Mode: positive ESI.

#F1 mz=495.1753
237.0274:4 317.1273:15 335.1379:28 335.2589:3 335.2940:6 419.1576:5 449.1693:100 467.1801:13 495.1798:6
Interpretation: Precursor loses CO to 467.1801, CH2O2 to 449.1693. Candidate ion formulas, none certain: C18H31N4O10S+ (score 0.21, explains 70%). RT 290 s.

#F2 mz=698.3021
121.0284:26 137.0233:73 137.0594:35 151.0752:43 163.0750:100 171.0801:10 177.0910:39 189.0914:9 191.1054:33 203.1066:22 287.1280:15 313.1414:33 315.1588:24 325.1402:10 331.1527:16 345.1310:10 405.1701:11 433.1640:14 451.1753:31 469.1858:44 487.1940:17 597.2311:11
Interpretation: Ion C33H48NO15+, likely [M+NH4]+ of C33H44O15; structure open. RT 291 s.
Fragment ions: 121.0284 = C7H5O2+; 137.0233 = C7H5O3+; 137.0594 = C8H9O2+; 151.0752 = C9H11O2+; 163.0750 = C10H11O2+; 171.0801 = C12H11O+; 177.0910 = C11H13O2+; 189.0914 = C12H13O2+; 203.1066 = C13H15O2+; 287.1280 = C17H19O4+; 315.1588 = C19H23O4+; 331.1527 = C19H23O5+; 597.2311 = C32H37O11+

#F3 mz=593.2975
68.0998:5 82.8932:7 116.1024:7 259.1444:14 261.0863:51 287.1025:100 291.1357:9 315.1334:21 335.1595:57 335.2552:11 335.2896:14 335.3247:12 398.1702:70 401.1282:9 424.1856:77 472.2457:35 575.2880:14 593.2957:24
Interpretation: Best ion formula, uncertain: C32H41N4O7+. RT 292 s.
Fragment ions: 259.1444 = C15H19N2O2+; 261.0863 = C13H13N2O4+; 287.1025 = C15H15N2O4+; 291.1357 = C15H19N2O4+; 315.1334 = C17H19N2O4+; 335.1595 = C17H23N2O5+; 398.1702 = C21H24N3O5+; 424.1856 = C23H26N3O5+; 472.2457 = C25H34N3O6+; 575.2880 = C32H39N4O6+ (loss of H2O); 593.2957 = C32H41N4O7+ (precursor)

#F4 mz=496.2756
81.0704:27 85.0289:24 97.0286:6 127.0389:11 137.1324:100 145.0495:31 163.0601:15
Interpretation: Tentatively Jasminoside N, CC(C)=CCCC(C)=CCOC1OC(COC2OC(CO)C(O)C(O)C2O)C(O)C(O)C1O or a related isomer (C22H38O11, [M+NH4]+). RT 294 s.
Possible structures for C22H38O11 [M+NH4]+ (probability): Jasminoside N, CC(C)=CCCC(C)=CCOC1OC(COC2OC(CO)C(O)C(O)C2O)C(O)C(O)C1O (12%); C=CC(C)(CCC=C(C)C)OC1OC(CO)C(OC2OC(CO)C(O)C(O)C2O)C(O)C1O (9%); CC(C)=CCCC(C)=CCOC1OC(CO)C(OC2OC(CO)C(O)C(O)C2O)C(O)C1O (6%); C=CC(C)(CCC=C(C)C)OC1OC(COC2OC(CO)C(O)C(O)C2O)C(O)C(O)C1O (in silico) (3%); not listed (70%)
Fragment ions: 81.0704 = C6H9+; 85.0289 = C4H5O2+; 97.0286 = C5H5O2+; 127.0389 = C6H7O3+; 137.1324 = C10H17+; 145.0495 = C6H9O4+; 163.0601 = C6H11O5+

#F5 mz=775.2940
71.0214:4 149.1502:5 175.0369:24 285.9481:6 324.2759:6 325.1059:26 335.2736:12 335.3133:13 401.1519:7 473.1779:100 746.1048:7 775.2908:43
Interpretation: Best ion formula, uncertain: C37H47N2O16+. Another ion of the same compound would help confirm this. RT 294 s.
Fragment ions: 325.1059 = C19H17O5+; 335.2736 = C25H35+; 473.1779 = C20H29N2O11+; 775.2908 = C37H47N2O16+ (precursor)

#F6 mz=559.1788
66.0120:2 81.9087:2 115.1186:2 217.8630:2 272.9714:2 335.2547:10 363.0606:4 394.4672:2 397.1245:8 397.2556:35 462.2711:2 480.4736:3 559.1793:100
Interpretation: Best ion formula, uncertain: C26H32NaO12+. This scan alone may not settle the call. RT 295 s.

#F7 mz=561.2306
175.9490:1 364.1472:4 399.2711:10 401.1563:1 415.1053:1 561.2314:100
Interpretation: Best ion formula, uncertain: C27H38NaO11+. Another ion of the same compound would help confirm this. RT 295 s.

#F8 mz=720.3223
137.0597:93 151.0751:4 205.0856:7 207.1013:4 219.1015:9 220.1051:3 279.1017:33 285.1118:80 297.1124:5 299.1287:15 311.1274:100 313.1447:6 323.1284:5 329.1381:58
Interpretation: Ion C36H50NO14+, likely [M+NH4]+ of C36H46O14; structure open. RT 296 s.
Fragment ions: 137.0597 = C8H9O2+; 151.0751 = C9H11O2+; 205.0856 = C12H13O3+; 207.1013 = C12H15O3+; 219.1015 = C13H15O3+; 279.1017 = C18H15O3+; 285.1118 = C17H17O4+; 297.1124 = C18H17O4+; 299.1287 = C18H19O4+; 311.1274 = C19H19O4+; 313.1447 = C19H21O4+; 323.1284 = C20H19O4+; 329.1381 = C19H21O5+

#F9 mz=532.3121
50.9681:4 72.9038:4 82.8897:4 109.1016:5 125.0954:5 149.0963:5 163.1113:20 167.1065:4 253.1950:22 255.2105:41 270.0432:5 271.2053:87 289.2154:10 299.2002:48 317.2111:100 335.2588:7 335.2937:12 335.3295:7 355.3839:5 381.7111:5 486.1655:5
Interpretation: Ion C26H46NO10+, likely [M+NH4]+ of C26H42O10; structure open. Class: Prenol lipids. RT 297 s.
Fragment ions: 109.1016 = C8H13+; 125.0954 = C8H13O+; 149.0963 = C10H13O+; 163.1113 = C11H15O+; 167.1065 = C10H15O2+; 253.1950 = C19H25+; 255.2105 = C19H27+; 271.2053 = C19H27O+; 289.2154 = C19H29O2+; 335.2588 = C21H35O3+; 335.2937 = C22H39O2+; 335.3295 = C23H43O+

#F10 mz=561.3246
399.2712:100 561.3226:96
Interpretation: Tentatively CCCCCCCCCCCCCCOC1OC(CO)C(OC2OC(CO)C(O)C(O)C2O)C(O)C1O or a related isomer (C26H50O11, [M+Na]+). RT 299 s.
Possible structures for C26H50O11 [M+Na]+ (probability): CCCCCCCCCCCCCCOC1OC(CO)C(OC2OC(CO)C(O)C(O)C2O)C(O)C1O (57%); not listed (43%)
Fragment ions: 399.2712 = C20H40NaO6+; 561.3226 = C26H50NaO11+ (precursor)

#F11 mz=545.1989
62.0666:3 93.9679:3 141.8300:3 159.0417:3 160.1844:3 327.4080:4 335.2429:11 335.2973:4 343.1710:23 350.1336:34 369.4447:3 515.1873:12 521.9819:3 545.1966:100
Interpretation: Best ion formula, uncertain: C26H34NaO11+. RT 300 s.
Fragment ions: 159.0417 = C8H8NaO2+; 343.1710 = C24H23O2+; 350.1336 = C16H23NaO7+•; 515.1873 = C25H32NaO10+ (loss of CH2O); 545.1966 = C26H34NaO11+ (precursor)

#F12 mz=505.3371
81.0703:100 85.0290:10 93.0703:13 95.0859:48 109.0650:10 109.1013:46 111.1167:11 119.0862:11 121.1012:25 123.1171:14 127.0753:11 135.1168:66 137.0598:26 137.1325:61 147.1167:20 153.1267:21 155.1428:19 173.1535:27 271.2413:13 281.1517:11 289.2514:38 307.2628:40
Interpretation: Fragments with one fitting formula: 147.1167 C11H15+, 137.1325 C10H17+, 135.1168 C10H15+, 123.1171 C9H15+, 121.1012 C9H13+, 119.0862 C9H11+, 111.1167 C8H15+, 109.1013 C8H13+, 109.0650 C7H9O+, 95.0859 C7H11+, 93.0703 C7H9+, 85.0290 C4H5O2+, 81.0703 C6H9+. RT 305 s.

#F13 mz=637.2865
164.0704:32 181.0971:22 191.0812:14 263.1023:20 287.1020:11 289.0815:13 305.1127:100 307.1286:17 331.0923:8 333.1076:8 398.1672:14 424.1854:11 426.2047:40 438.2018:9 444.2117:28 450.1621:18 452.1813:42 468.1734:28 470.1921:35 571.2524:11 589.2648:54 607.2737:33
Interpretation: Candidate ion formulas, none certain: C33H41N4O9+ (score 0.14, explains 95%). RT 305 s.

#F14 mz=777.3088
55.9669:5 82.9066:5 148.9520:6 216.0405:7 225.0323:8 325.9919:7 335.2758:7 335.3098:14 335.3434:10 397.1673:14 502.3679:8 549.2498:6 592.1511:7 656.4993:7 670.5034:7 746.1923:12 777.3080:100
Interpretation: Best ion formula, uncertain: C40H50NaO14+. This scan alone may not settle the call. RT 306 s.

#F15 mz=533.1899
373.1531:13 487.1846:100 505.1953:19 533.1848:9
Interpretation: Precursor loses CO to 505.1953, CH2O2 to 487.1846. RT 307 s.

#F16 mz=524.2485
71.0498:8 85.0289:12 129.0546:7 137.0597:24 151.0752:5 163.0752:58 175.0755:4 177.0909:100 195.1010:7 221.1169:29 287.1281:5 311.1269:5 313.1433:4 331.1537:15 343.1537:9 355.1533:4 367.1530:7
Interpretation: Likely Icariside E4, COc1cc(C2Oc3c(OC)cc(CCCO)cc3C2CO)ccc1OC1OC(C)C(O)C(O)C1O or a close isomer (C26H34O10, [M+NH4]+). RT 308 s.
Possible structures for C26H34O10 [M+NH4]+ (probability): Icariside E4, COc1cc(C2Oc3c(OC)cc(CCCO)cc3C2CO)ccc1OC1OC(C)C(O)C(O)C1O (24%); Dihydrodehydrodiconiferyl alcohol 9-O-, COc1cc(C2Oc3c(OC)cc(CCCO)cc3C2COC2OC(C)C(O)C(O)C2O)ccc1O (10%); COc1ccc(C2Oc3c(OC)cc(CCCO)cc3C2COC2OC(C)C(O)C(O)C2O)cc1O (7%); not listed (59%)
Fragment ions: 71.0498 = C4H7O+; 85.0289 = C4H5O2+; 129.0546 = C6H9O3+; 137.0597 = C8H9O2+; 151.0752 = C9H11O2+; 163.0752 = C10H11O2+; 177.0909 = C11H13O2+; 195.1010 = C11H15O3+; 221.1169 = C13H17O3+; 287.1281 = C17H19O4+; 313.1433 = C19H21O4+; 331.1537 = C19H23O5+; 343.1537 = C20H23O5+

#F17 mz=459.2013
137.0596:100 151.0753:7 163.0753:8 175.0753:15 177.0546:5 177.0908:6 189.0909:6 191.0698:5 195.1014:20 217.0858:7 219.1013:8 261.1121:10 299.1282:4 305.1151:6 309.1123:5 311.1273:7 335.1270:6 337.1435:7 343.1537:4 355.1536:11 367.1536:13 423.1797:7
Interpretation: Best ion formula, uncertain: C25H31O8+. RT 308 s.
Fragment ions: 137.0596 = C8H9O2+; 151.0753 = C9H11O2+; 163.0753 = C10H11O2+; 175.0753 = C11H11O2+; 177.0546 = C10H9O3+; 177.0908 = C11H13O2+; 189.0909 = C12H13O2+; 191.0698 = C11H11O3+; 195.1014 = C11H15O3+; 217.0858 = C13H13O3+; 219.1013 = C13H15O3+; 261.1121 = C15H17O4+; 299.1282 = C18H19O4+; 309.1123 = C19H17O4+; 311.1273 = C19H19O4+; 337.1435 = C21H21O4+; 343.1537 = C20H23O5+; 355.1536 = C21H23O5+; 367.1536 = C22H23O5+ (loss of C3H8O3); 423.1797 = C25H27O6+ (loss of 2 H2O)

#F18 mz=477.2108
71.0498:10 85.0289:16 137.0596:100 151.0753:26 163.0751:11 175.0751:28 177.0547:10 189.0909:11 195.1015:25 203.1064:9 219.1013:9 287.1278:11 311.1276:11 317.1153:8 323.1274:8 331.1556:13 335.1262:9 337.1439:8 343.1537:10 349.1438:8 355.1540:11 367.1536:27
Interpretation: Ion C25H33O9+, likely [M+H]+ of C25H32O9; structure open. RT 308 s.
Fragment ions: 71.0498 = C4H7O+; 85.0289 = C4H5O2+; 137.0596 = C8H9O2+; 151.0753 = C9H11O2+; 163.0751 = C10H11O2+; 175.0751 = C11H11O2+; 177.0547 = C10H9O3+; 189.0909 = C12H13O2+; 195.1015 = C11H15O3+; 203.1064 = C13H15O2+; 219.1013 = C13H15O3+; 287.1278 = C17H19O4+; 311.1276 = C19H19O4+; 331.1556 = C19H23O5+; 343.1537 = C20H23O5+; 349.1438 = C22H21O4+; 355.1540 = C21H23O5+; 367.1536 = C22H23O5+

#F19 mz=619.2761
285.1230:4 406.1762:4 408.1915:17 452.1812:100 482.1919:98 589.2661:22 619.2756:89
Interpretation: Ion C33H39N4O8+, likely [M+H]+ of C33H38N4O8; structure open. RT 313 s.
Fragment ions: 408.1915 = C23H26N3O4+; 452.1812 = C24H26N3O6+; 482.1919 = C25H28N3O7+; 589.2661 = C32H37N4O7+ (loss of CH2O); 619.2756 = C33H39N4O8+ (precursor)

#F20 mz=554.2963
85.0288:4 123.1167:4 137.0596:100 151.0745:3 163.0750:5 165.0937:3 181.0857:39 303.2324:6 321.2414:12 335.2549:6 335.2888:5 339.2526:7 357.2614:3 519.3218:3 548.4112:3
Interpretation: Best ion formula, uncertain: C28H44NO10+. RT 315 s.
Possible structures for C28H40O10 [M+NH4]+ (probability): c1cc2ccc1OCCOCCOCCOCCOc1ccc(cc1)OCCOCCOCCOCCO2 (40%); c1ccc2c(c1)OCCOCCOCCOCCOc1ccccc1OCCOCCOCCOCCO2 (10%); c1ccc2c(c1)OCCOCCOCCOCCOCCOc1ccccc1OCCOCCOCCO2 (4%); C1#CCOCCOCCOCCOCCOc2cccc(c2)OCCOCCOCCOCCOCC#C1 (3%); not listed (43%)
Fragment ions: 85.0288 = C4H5O2+; 137.0596 = C8H9O2+; 163.0750 = C10H11O2+; 181.0857 = C10H13O3+; 303.2324 = C20H31O2+; 321.2414 = C20H33O3+; 339.2526 = C20H35O4+

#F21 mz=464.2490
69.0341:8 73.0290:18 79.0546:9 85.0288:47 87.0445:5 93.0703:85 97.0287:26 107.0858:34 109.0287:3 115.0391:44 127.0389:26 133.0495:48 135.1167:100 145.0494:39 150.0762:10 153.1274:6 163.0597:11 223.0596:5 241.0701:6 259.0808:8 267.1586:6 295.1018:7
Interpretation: Tentatively CC1(C)C2C=C(COC3OC(COC4OCC(O)(CO)C4O)C(O)C(O)C3O)CC1C2 or a related isomer (C21H34O10, [M+NH4]+). Class: Prenol lipids. RT 316 s.
Possible structures for C21H34O10 [M+NH4]+ (probability): CC1(C)C2CC=C(COC3OC(COC4OCC(O)(CO)C4O)C(O)C(O)C3O)C1C2 (7%); CC1(C)C2CC=C(COC3OC(COC4OC(CO)C(O)C4O)C(O)C(O)C3O)C1C2 (6%); CC1(C)C2C=C(COC3OC(COC4OCC(O)(CO)C4O)C(O)C(O)C3O)CC1C2 (6%); CC1(C)C2CC=C(COC3OC(COC4OCC(O)C(O)C4O)C(O)C(O)C3O)C1C2 (5%); not listed (76%)
Fragment ions: 69.0341 = C4H5O+; 73.0290 = C3H5O2+; 79.0546 = C6H7+; 85.0288 = C4H5O2+; 87.0445 = C4H7O2+; 93.0703 = C7H9+; 97.0287 = C5H5O2+; 107.0858 = C8H11+; 115.0391 = C5H7O3+; 127.0389 = C6H7O3+; 133.0495 = C5H9O4+; 135.1167 = C10H15+; 145.0494 = C6H9O4+; 150.0762 = C5H12NO4+; 153.1274 = C10H17O+; 163.0597 = C6H11O5+; 223.0596 = C11H11O5+; 241.0701 = C11H13O6+; 259.0808 = C11H15O7+; 267.1586 = C15H23O4+; 295.1018 = C11H19O9+

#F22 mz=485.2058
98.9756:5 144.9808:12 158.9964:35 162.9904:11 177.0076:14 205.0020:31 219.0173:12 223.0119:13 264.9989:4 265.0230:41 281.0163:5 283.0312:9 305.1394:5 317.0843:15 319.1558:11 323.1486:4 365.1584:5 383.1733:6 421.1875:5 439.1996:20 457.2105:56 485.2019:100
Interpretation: Precursor loses CO to 457.2105, CH2O2 to 439.1996. RT 325 s.

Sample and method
Source: Pinus strobus
MS platform: Orbitrap Fusion
Sample: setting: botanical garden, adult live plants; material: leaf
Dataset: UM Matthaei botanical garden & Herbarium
Tags: Plant peptides
MassIVE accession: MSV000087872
